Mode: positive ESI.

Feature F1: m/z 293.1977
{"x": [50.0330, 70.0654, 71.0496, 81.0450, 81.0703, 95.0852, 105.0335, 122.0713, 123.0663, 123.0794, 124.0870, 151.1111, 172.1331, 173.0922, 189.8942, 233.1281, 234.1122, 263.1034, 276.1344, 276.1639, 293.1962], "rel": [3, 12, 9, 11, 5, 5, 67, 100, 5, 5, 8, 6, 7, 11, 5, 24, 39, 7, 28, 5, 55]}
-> Low-mass fragments fit 172.1331 C9H18NO2+, 124.0870 C6H10N3+, 122.0713 C6H8N3+, 81.0450 C4H5N2+, 71.0496 C4H7O+, 70.0654 C4H8N+. RT = 2.3 min

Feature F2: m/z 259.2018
{"x": [51.0190, 57.0704, 64.0820, 70.0651, 72.0811, 84.0809, 97.1013, 130.0859, 165.0182, 170.1183, 183.0293, 189.1115, 196.1329, 213.0541, 223.1805, 224.1645, 229.0189, 231.0640, 241.1911, 242.1752, 259.2020], "rel": [4, 4, 4, 5, 71, 39, 4, 7, 100, 10, 7, 10, 9, 5, 18, 16, 4, 5, 16, 68, 98], "label": ["", "", "", "C4H8N+", "C4H10N+", "C5H10N+", "C7H13+", "C6H12NO2+", "", "C9H16NO2+", "", "", "C11H18NO2+", "", "C13H23N2O+", "C13H22NO2+", "", "", "C13H25N2O2+", "C13H24NO3+", "C13H27N2O3+ (precursor)"]}
-> Likely formula C13H26N2O3 ([M+H]+, ion C13H27N2O3+). Confidence 0.86. RT = 2.3 min

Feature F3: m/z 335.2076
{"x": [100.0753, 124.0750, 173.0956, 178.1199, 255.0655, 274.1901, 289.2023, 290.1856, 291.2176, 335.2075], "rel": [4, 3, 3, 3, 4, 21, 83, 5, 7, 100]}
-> Ranked ion formulas (unconfirmed): C17H27N4O3+ (score 0.77, explains 64%). If right, neutral C17H26N4O3, [M+H]+. Assuming C17H27N4O3+: assigned ions: 291.2176 C16H27N4O+, 290.1856 C16H24N3O2+, 289.2023 C16H25N4O+, 100.0753 C5H10NO+. Neutral losses: CH2O2 to 289.2023. RT = 2.3 min

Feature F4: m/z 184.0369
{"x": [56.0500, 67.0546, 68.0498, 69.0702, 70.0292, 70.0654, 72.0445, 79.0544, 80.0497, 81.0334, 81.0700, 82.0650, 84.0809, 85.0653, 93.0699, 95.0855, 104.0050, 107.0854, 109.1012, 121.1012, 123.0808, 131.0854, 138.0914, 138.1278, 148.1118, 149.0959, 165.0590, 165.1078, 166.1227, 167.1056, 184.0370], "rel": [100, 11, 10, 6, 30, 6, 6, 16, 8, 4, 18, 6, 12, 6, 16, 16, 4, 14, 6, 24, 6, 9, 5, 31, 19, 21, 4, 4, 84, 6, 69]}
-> Ion formula C9H7NNaO2+; adduct and structure open. Another ion of the same compound would help confirm this. RT = 2.4 min

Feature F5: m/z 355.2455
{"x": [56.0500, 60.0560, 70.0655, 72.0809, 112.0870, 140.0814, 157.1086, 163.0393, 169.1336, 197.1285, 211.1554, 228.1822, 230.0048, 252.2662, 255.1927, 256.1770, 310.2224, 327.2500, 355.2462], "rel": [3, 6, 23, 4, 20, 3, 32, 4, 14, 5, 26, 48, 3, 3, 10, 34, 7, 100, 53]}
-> Ranked ion formulas (unconfirmed): C16H31N6O3+ (score 0.22, explains 86%). Neutral losses: CO to 327.2500. Low-mass fragments fit 169.1336 C9H17N2O+, 157.1086 C6H13N4O+, 112.0870 C5H10N3+, 70.0655 C4H8N+. Often a marker: 70.0655 (proline immonium); isomers are possible. RT = 2.4 min

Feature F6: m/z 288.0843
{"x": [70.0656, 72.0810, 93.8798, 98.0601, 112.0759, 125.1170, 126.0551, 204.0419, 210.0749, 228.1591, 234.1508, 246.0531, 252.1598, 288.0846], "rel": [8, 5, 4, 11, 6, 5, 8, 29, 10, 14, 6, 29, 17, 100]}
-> Low-mass fragments fit 126.0551 C6H8NO2+, 112.0759 C6H10NO+, 98.0601 C5H8NO+, 72.0810 C4H10N+, 70.0656 C4H8N+. Often a marker: 70.0656 (proline immonium); isomers are possible. RT = 2.4 min

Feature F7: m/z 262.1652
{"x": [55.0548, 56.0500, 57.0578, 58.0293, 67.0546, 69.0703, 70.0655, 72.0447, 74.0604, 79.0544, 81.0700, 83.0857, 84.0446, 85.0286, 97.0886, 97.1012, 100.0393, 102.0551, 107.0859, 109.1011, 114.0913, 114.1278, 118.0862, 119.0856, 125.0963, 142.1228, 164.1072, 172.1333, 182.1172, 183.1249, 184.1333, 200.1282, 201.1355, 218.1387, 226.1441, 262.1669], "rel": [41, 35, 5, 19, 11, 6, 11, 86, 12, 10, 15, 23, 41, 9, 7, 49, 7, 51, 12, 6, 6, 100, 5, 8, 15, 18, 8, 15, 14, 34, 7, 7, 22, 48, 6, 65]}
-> Ranked ion formulas (unconfirmed): C12H24NO5+ (score 0.74, explains 90%). Assuming C12H24NO5+: peaks explained: 226.1441 C12H20NO3+, 218.1387 C10H20NO4+, 200.1282 C10H18NO3+, 184.1333 C10H18NO2+, 182.1172 C10H16NO2+, 172.1333 C9H18NO2+, 164.1072 C10H14NO+, 125.0963 C8H13O+, 119.0856 C9H11+, 109.1011 C8H13+, 107.0859 C8H11+, 97.1012 C7H13+, 85.0286 C4H5O2+, 83.0857 C6H11+, 81.0700 C6H9+, 79.0544 C6H7+, 69.0703 C5H9+, 67.0546 C5H7+, 55.0548 C4H7+. RT = 2.5 min

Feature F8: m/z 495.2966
{"x": [56.0500, 58.0657, 70.0654, 72.0811, 84.0809, 98.0965, 100.0757, 110.0966, 112.1121, 113.0707, 129.1386, 147.0441, 155.1179, 169.1336, 171.1490, 203.1178, 204.1020, 212.1758, 213.0910, 214.1915, 225.0909, 229.2024, 253.0855, 271.0967, 275.1753, 324.1583, 349.2607, 350.1743, 360.2296, 368.1862, 375.2398, 421.2119, 452.2549, 466.2701, 478.2679, 495.2964], "rel": [5, 5, 2, 4, 22, 17, 23, 3, 40, 4, 23, 24, 26, 4, 3, 4, 18, 4, 5, 4, 11, 5, 5, 7, 8, 3, 3, 6, 5, 2, 7, 7, 9, 19, 6, 100], "label": ["C3H6N+", "C3H8N+", "C4H8N+", "C4H10N+", "C5H10N+", "C6H12N+", "C5H10NO+", "C7H12N+", "C7H14N+", "C5H9N2O+", "C7H17N2+", "C9H7O2+", "C8H15N2O+", "C9H17N2O+", "C9H19N2O+", "C12H15N2O+", "C12H14NO2+", "C11H22N3O+", "C14H13O2+", "C11H24N3O+", "C15H13O2+", "C11H25N4O+", "C16H13O3+", "", "C16H23N2O2+", "", "", "C22H24NO3+", "", "C22H26NO4+", "C20H31N4O3+", "C25H29N2O4+", "C26H34N3O4+", "C27H36N3O4+", "", "C28H39N4O4+ (precursor)"]}
-> Tentatively O=C1CC(c2ccc(O)cc2)NCCCNCCCCN(C(=O)C=Cc2ccc(O)cc2)CCCN1 or a related isomer (C28H38N4O4, [M+H]+). Confidence 0.52. RT = 2.5 min.
Ranked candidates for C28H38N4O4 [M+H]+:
- O=C1CC(c2ccc(O)cc2)NCCCNCCCCN(C(=O)C=Cc2ccc(O)cc2)CCCN1 (0.40)
- other (0.60)

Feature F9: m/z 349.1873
{"x": [70.0655, 71.0607, 72.0811, 84.0810, 98.0965, 100.0757, 107.0490, 112.1121, 115.0868, 127.0860, 129.1385, 147.0440, 155.1177, 160.0760, 169.1336, 171.1492, 172.1083, 203.1508, 204.1021, 218.1178, 243.1114, 261.1236, 262.1071, 274.2444, 275.1761, 279.1349, 318.1441, 349.1877], "rel": [15, 12, 6, 15, 14, 20, 4, 33, 6, 4, 51, 100, 17, 10, 11, 9, 30, 5, 26, 9, 5, 30, 19, 4, 19, 5, 10, 71], "label": ["C4H8N+", "C3H7N2+", "C4H10N+", "C5H10N+", "C6H12N+", "C5H10NO+", "", "C7H14N+", "C5H11N2O+", "", "C7H17N2+", "C9H7O2+", "C8H15N2O+", "C10H10NO+", "C9H17N2O+", "C9H19N2O+", "C7H14N3O2+", "C8H19N4O2+", "C12H14NO2+", "C13H16NO2+", "", "C14H17N2O3+", "C14H16NO4+", "", "C16H23N2O2+", "", "C16H20N3O4+", "C17H25N4O4+ (precursor)"]}
-> Likely formula C17H24N4O4 ([M+H]+, ion C17H25N4O4+). Likely class: Cinnamic acids and derivatives. This scan alone may not settle the call. Confidence 0.77. RT = 2.5 min

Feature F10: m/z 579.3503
{"x": [70.0654, 72.0810, 98.0601, 126.0548, 143.1184, 167.1177, 169.0980, 195.1127, 215.1393, 255.0645, 301.0121, 312.1920, 313.1954, 314.2532, 409.2444], "rel": [100, 9, 29, 40, 5, 10, 8, 16, 84, 17, 5, 76, 5, 5, 96], "label": ["C4H8N+", "C4H10N+", "C5H8NO+", "C6H8NO2+", "C7H15N2O+", "C9H15N2O+", "C8H13N2O2+", "C10H15N2O2+", "C10H19N2O3+", "C15H11O4+", "", "C15H26N3O4+", "", "", "C20H33N4O5+"]}
-> Likely formula C28H46N6O7 ([M+H]+, ion C28H47N6O7+). Confidence 0.74. RT = 2.5 min.
Ranked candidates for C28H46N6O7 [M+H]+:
- CC(N)C(=O)NC(C(=O)N1CCCC1C(=O)N1CCCC1C(=O)NC(C(=O)N1CCCC1C(=O)O)C(C)C)C(C)C (in silico) (0.18)
- other (0.82)

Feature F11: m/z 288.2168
{"x": [55.0184, 58.0656, 60.0813, 69.0699, 81.0337, 81.0702, 83.0855, 84.0809, 85.0398, 90.0553, 102.0550, 102.0914, 107.0860, 111.0804, 116.0705, 120.0814, 128.0702, 130.1231, 132.0772, 136.9490, 138.1280, 141.0657, 156.1386, 161.0604, 175.1119, 184.1616, 193.1225, 206.1655, 211.1328, 227.1385, 252.1716, 270.1817, 288.2179], "rel": [8, 33, 33, 10, 21, 9, 15, 8, 29, 11, 10, 11, 10, 15, 12, 10, 9, 10, 9, 8, 9, 12, 10, 10, 13, 8, 49, 12, 60, 11, 20, 78, 100], "label": ["C3H3O+", "C3H8N+", "C3H10N+", "C5H9+", "C5H5O+", "C6H9+", "C6H11+", "C5H10N+", "", "C3H8NO2+", "C4H8NO2+", "C5H12NO+", "C8H11+", "C7H11O+", "C5H10NO2+", "C8H10N+", "C6H10NO2+", "C7H16NO+", "", "", "C9H16N+", "", "C9H18NO+", "", "C12H15O+", "", "C12H17O2+", "C14H22O+•", "C12H19O3+", "", "C15H24O3+•", "", "C15H30NO4+ (precursor)"]}
-> Tentative composition C15H30NO4+. Confidence 0.84. RT = 2.6 min

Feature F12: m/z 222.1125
{"x": [86.0602, 87.0442, 91.0543, 104.0707, 162.0550, 176.1431, 190.0498, 204.1384], "rel": [100, 4, 21, 6, 63, 6, 5, 64], "label": ["C4H8NO+", "", "C7H7+ benzyl/tropylium", "C4H10NO2+ from *NCCCC(=O)O", "C9H8NO2+", "", "", ""]}
-> [M+H]+ of C12H15NO3, probably 4-[(2-phenylacetyl)amino]butanoic acid, O=C(O)CCCNC(=O)Cc1ccccc1. Likely class: Carboxylic acids and derivatives. Confidence 0.82. RT = 2.8 min.
Ranked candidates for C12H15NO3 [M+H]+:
- 4-[(2-phenylacetyl)amino]butanoic acid, O=C(O)CCCNC(=O)Cc1ccccc1 (0.82)
- other (0.18)

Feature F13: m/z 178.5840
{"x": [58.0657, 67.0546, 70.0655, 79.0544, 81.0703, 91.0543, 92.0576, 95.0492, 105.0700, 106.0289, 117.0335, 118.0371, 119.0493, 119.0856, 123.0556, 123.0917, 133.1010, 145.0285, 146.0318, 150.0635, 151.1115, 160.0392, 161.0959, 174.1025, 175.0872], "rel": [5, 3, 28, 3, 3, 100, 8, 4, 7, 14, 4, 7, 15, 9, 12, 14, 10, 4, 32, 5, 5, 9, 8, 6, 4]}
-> No annotation. RT = 2.8 min

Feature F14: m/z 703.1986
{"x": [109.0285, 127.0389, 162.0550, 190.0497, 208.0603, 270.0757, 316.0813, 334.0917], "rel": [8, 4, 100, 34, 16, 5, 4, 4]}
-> Ranked ion formulas (unconfirmed): C32H35N2O16+ (score 0.33, explains 90%). Low-mass fragments fit 109.0285 C6H5O2+. RT = 2.8 min

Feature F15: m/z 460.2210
{"x": [103.0392, 107.0491, 167.9624, 168.1465, 169.0261, 285.0761, 305.0817, 314.1841, 323.0904, 460.2206], "rel": [2, 17, 1, 2, 8, 4, 1, 12, 3, 100], "label": ["C4H7O3+", "C7H7O+", "", "C7H19N3Na+", "C9H6NaO2+", "C17H12NNaO2+•", "C19H13O4+", "C16H25N3NaO2+", "", "C25H31N3NaO4+ (precursor)"]}
-> Tentatively Dicoumaroyl Spermidine, O=C(C=Cc1ccc(O)cc1)NCCCCNCCCNC(=O)C=Cc1ccc(O)cc1 (C25H31N3O4, [M+Na]+). Another ion of the same compound would help confirm this. Confidence 0.67. RT = 2.9 min

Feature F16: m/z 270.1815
{"x": [70.0654, 114.0662, 139.1116, 206.1659, 234.1614, 252.1711, 270.1816], "rel": [6, 100, 5, 5, 5, 36, 73], "label": ["C4H8N+", "C4H8N3O+", "C9H15O+", "C12H20N3+", "", "C13H22N3O2+", "C13H24N3O3+ (precursor)"]}
-> Likely formula C13H23N3O3 ([M+H]+, ion C13H24N3O3+). Confidence 0.78. RT = 2.9 min

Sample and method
Source given for the study: environmental samples
Instrument: Q Exactive
Sample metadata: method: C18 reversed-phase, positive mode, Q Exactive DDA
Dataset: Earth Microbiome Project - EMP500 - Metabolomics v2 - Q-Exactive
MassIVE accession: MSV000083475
